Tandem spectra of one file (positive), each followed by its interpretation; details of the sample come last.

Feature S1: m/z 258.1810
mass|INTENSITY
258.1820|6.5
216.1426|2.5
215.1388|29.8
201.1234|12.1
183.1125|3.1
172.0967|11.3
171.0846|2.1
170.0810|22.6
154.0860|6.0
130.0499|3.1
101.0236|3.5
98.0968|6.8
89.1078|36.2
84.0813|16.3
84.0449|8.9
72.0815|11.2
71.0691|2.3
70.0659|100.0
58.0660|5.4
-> Ion formula probably C12H24N3O3+. Estimated probability 0.51. Observed at 128 s. Energy setting: 35.
Annotated peaks: 258.1820 C12H24N3O3+ precursor; 215.1388 C10H19N2O3+ (loss of C2H5N); 201.1234 C9H17N2O3+ (loss of C3H7N); 172.0967 C8H14NO3+ (loss of C4H10N2); 170.0810 C8H12NO3+ (loss of C4H12N2); 154.0860 C8H12NO2+; 98.0968 C6H12N+; 89.1078 C4H13N2+; 84.0813 C5H10N+; 84.0449 C4H6NO+; 72.0815 C4H10N+; 70.0659 C4H8N+; 58.0660 C3H8N+

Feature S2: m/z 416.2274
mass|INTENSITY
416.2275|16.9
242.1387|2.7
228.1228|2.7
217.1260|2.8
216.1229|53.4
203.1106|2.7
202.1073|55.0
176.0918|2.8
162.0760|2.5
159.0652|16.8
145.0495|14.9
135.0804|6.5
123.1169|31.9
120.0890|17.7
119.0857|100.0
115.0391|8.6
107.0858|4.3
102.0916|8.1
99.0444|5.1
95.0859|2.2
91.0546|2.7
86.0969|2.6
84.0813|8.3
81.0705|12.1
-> Likely formula C20H33NO8 ([M+H]+, ion C20H34NO8+). This scan alone may not settle the call. Estimated probability 0.89. Observed at 119 s. Energy setting: 35.
Annotated peaks: 416.2275 C20H34NO8+ precursor; 216.1229 C10H18NO4+; 202.1073 C9H16NO4+; 159.0652 C7H11O4+; 145.0495 C6H9O4+; 135.0804 C9H11O+; 123.1169 C9H15+; 119.0857 C9H11+; 115.0391 C5H7O3+; 107.0858 C8H11+; 102.0916 C5H12NO+; 99.0444 C5H7O2+; 84.0813 C5H10N+; 81.0705 C6H9+

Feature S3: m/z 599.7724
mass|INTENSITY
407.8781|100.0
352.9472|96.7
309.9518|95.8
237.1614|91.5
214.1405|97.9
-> Reads as inorganic or metal-containing ion. Estimated probability 0.65. Observed at 19 s. Energy setting: 35.

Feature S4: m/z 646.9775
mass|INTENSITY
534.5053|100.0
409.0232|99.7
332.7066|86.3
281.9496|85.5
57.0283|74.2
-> Reads as inorganic or metal-containing ion. Estimated probability 0.65. Observed at 1 s. Energy setting: 35.

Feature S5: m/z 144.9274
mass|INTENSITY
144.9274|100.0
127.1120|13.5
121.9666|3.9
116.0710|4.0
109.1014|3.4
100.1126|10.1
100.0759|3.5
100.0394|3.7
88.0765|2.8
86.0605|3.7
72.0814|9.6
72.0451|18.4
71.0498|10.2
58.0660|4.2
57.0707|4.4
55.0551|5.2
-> Formula: undetermined. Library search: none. Observed at 39 s. Energy setting: 35.

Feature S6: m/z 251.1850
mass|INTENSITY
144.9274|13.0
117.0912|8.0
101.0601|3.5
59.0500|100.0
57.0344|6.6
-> [M+H]+ of C12H26O5; a weak lead is Tetrapropylene glycol, CC(O)COC(C)COC(C)COC(C)CO or something close to it. Class: Organooxygen compounds. Estimated probability 0.51. Observed at 90 s. Energy setting: 35.
Annotated peaks: 117.0912 C6H13O2+; 59.0500 C3H7O+; 57.0344 C3H5O+
Chance of each structure for C12H26O5 [M+H]+: Tetrapropylene glycol, CC(O)COC(C)COC(C)COC(C)CO 0.32; CC(O)COCC(C)OC(C)COCC(C)O 0.07; 1-[2-[2-(2-hydroxypropoxy)propoxy]propoxy]propan-2-ol, CC(O)COCC(C)OCC(C)OCC(C)O 0.06; 3-[3-[3-(3-hydroxypropoxy)propoxy]propoxy]propan-1-ol, OCCCOCCCOCCCOCCCO 0.04; something else 0.51

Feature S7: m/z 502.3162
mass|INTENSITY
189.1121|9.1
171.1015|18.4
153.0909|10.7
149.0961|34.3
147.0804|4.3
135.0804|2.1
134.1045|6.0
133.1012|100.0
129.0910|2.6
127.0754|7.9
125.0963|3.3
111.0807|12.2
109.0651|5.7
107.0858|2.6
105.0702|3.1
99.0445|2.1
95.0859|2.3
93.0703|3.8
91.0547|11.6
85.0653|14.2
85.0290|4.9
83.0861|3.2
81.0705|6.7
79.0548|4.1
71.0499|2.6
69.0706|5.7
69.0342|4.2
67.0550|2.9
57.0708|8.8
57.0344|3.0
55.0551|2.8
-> Likely CCCc1ccc(C2OC(C(O)CO)C3OC(c4ccc(CCC)cc4)OC(CCC)C3O2)cc1 (C29H40O6, [M+NH4]+). Class: Benzene and substituted derivatives. Estimated probability 0.81. Observed at 109 s. Energy setting: 35.
Annotated peaks: 189.1121 C9H17O4+; 171.1015 C9H15O3+; 153.0909 C9H13O2+; 149.0961 C10H13O+; 147.0804 C10H11O+; 133.1012 C10H13+; 127.0754 C7H11O2+; 111.0807 C7H11O+; 109.0651 C7H9O+; 91.0547 C7H7+ benzyl/tropylium; 85.0653 C5H9O+; 85.0290 C4H5O2+; 81.0705 C6H9+; 79.0548 C6H7+; 69.0706 C5H9+; 69.0342 C4H5O+; 57.0708 C4H9+
Chance of each structure for C29H40O6 [M+NH4]+: CCCc1ccc(C2OC(C(O)CO)C3OC(c4ccc(CCC)cc4)OC(CCC)C3O2)cc1 0.81; something else 0.19

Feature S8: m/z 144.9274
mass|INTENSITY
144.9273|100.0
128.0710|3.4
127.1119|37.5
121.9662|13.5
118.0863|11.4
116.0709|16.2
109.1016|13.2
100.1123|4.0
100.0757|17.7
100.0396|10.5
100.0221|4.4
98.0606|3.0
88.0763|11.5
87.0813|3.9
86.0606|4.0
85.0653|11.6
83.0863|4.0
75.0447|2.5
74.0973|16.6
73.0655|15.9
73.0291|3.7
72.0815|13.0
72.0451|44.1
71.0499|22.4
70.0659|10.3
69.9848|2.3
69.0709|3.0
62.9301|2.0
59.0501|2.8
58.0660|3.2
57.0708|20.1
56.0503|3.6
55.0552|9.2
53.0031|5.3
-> Formula: undetermined. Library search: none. Observed at 77 s. Energy setting: 35.

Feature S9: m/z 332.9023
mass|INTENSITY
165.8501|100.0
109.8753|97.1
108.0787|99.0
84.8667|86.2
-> Reads as inorganic or metal-containing ion. Estimated probability 0.65. Observed at 15 s. Energy setting: 35.

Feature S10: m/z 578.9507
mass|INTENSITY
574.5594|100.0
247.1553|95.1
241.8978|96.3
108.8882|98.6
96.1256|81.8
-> Reads as inorganic or metal-containing ion. Estimated probability 0.65. Observed at 17 s. Energy setting: 35.

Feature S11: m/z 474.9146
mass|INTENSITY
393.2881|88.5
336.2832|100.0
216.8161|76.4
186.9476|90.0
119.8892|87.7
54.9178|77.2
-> Reads as inorganic or metal-containing ion. Estimated probability 0.65. Observed at 20 s. Energy setting: 35.

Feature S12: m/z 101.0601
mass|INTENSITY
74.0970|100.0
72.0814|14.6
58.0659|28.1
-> Formula: undetermined. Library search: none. Observed at 51 s. Energy setting: 35.

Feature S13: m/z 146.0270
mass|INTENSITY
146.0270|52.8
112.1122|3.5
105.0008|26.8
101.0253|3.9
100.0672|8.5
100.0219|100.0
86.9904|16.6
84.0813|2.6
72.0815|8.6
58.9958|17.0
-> Likely formula C5H7NO2S ([M+H]+, ion C5H8NO2S+). Class: Carboxylic acids and derivatives. Estimated probability 0.90. Observed at 130 s. Energy setting: 35.
Annotated peaks: 146.0270 C5H8NO2S+ precursor; 105.0008 C3H5O2S+ (loss of C2H3N); 100.0219 C4H6NS+ (loss of CH2O2); 86.9904 C3H3OS+ (loss of C2H5NO); 58.9958 C2H3S+ (loss of C3H5NO2)
Chance of each structure for C5H7NO2S [M+H]+: 2-methyl-4,5-dihydro-1,3-thiazole-4-carboxylic acid, CC1=NC(C(=O)O)CS1 0.16; 2-methyl-4,5-dihydro-1,3-thiazole-5-carboxylic acid, CC1=NCC(C(=O)O)S1 0.08; 3,6-dihydro-2H-1,4-thiazine-3-carboxylic acid, O=C(O)C1CSCC=N1 0.05; 2-methyl-5H-1,3-thiazole-2-carboxylic acid, CC1(C(=O)O)N=CCS1 0.05; something else 0.66

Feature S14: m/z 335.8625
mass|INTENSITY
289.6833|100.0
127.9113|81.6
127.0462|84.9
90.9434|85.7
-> Reads as inorganic or metal-containing ion. Estimated probability 0.65. Observed at 12 s. Energy setting: 35.

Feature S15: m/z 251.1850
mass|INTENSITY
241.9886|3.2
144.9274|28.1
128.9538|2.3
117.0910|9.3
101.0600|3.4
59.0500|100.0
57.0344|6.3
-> [M+H]+ of C12H26O5; a weak lead is Tetrapropylene glycol, CC(O)COC(C)COC(C)COC(C)CO or something close to it. Class: Organooxygen compounds. Estimated probability 0.51. Observed at 42 s. Energy setting: 35.
Annotated peaks: 117.0910 C6H13O2+; 59.0500 C3H7O+; 57.0344 C3H5O+
Chance of each structure for C12H26O5 [M+H]+: Tetrapropylene glycol, CC(O)COC(C)COC(C)COC(C)CO 0.32; CC(O)COCC(C)OC(C)COCC(C)O 0.07; 1-[2-[2-(2-hydroxypropoxy)propoxy]propoxy]propan-2-ol, CC(O)COCC(C)OCC(C)OCC(C)O 0.06; 3-[3-[3-(3-hydroxypropoxy)propoxy]propoxy]propan-1-ol, OCCCOCCCOCCCOCCCO 0.04; something else 0.51

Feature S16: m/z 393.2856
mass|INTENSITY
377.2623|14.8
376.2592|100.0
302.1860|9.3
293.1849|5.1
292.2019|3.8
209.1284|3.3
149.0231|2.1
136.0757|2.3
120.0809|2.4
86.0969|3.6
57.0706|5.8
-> The ion is C21H37N4O3+. Observed at 125 s. Energy setting: 35.

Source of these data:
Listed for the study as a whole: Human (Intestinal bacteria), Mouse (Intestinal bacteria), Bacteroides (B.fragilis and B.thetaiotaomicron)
Instrument: Thermo Q-Exactive HF
Run details: material: microbial cells; time: 24 h; treatment: 13C-labelled inulin tracer; method: HILIC-HRMS; sample source: Human feces
Title: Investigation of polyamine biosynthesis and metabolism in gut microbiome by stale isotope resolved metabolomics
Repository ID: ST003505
